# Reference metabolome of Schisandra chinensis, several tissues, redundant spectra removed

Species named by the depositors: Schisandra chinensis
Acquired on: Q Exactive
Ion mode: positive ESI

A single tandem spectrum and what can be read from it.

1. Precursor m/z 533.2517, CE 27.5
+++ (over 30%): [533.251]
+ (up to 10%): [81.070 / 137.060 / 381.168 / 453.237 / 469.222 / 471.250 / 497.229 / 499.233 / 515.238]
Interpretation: Tentative composition C30H38NaO7+.
